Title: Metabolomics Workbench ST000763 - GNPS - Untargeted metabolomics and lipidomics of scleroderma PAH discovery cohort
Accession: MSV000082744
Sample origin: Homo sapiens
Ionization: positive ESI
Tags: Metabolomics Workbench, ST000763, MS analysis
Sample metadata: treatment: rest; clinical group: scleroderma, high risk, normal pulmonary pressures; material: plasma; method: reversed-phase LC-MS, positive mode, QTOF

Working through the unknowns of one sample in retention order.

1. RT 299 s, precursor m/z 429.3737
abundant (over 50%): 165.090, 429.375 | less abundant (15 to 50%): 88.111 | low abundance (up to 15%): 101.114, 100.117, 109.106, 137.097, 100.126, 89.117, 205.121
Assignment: Ion formula C29H49O2+; adduct and structure open. A better scan would help confirm this.

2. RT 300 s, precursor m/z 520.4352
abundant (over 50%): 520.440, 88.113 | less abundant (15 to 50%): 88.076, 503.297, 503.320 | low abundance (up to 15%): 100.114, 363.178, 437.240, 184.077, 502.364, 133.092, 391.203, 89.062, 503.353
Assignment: Small ions: 88.113 C5H14N+, 88.076 C4H10NO+. Formula candidates: C32H58NO4+ (33% of fragment height). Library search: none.

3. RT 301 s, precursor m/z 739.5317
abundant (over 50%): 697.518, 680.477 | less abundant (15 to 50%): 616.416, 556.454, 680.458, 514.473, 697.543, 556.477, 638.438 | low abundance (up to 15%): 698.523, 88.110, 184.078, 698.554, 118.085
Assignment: A weak lead: SM 34:2;O3, C39H77N2O7P, [M+Na]+. A better scan would help confirm this.
Annotated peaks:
  697.518 = C38H75NaO7P+ (loss of CH2N2)

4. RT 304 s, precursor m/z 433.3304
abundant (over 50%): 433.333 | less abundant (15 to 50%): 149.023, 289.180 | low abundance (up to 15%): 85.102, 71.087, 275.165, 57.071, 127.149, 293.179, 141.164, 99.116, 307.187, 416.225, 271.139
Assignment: C27H45O4+; most likely C27H44O4 as [M+H]+. No structure assigned.
Annotated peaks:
  433.333 = precursor
  289.180 = C18H25O3+
  275.165 = C17H23O3+
  149.023 = C8H5O3+
  141.164 = C10H21+
  127.149 = C9H19+
  85.102 = C6H13+
  71.087 = C5H11+
Structure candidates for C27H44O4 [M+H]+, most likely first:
  2-O-decyl 1-O-nonyl benzene-1,2-dicarboxylate, CCCCCCCCCCOC(=O)c1ccccc1C(=O)OCCCCCCCCC (30%)
  CC(C)CCCCCCCOC(=O)c1ccccc1C(=O)OCCCCCCC(C)C (3%)
  CC(CCCOC(=O)c1ccccc1C(=O)OCCC(C)CC(C)(C)C)CC(C)(C)C (in silico) (3%)
  something else (64%)

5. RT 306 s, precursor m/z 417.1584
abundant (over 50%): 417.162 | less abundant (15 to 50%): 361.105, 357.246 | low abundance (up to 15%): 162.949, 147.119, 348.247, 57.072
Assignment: Tentative composition C19H31O6P2+. A better scan would help confirm this.

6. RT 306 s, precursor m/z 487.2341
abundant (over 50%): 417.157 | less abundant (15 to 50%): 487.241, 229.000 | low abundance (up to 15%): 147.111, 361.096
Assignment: Tentative composition C24H41O6P2+. A better scan would help confirm this.

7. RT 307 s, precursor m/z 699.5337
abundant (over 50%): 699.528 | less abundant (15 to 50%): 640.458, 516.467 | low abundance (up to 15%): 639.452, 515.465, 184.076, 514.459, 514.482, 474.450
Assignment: Tentative composition C37H75N2NaO6P+. What was isolated is the M+2 isotope of that ion.

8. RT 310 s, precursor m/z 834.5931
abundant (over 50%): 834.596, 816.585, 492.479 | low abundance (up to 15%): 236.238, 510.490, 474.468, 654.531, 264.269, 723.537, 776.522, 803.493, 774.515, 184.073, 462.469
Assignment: A weak lead: Hex2Cer 32:1;O2, C44H83NO13, [M+H]+.
Annotated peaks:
  834.596 = precursor
  816.585 = C44H82NO12+ (loss of H2O)
  654.531 = C38H72NO7+
  510.490 = C32H64NO3+
  492.479 = C32H62NO2+
  474.468 = C32H60NO+
  264.269 = C18H34N+
  236.238 = C16H30N+
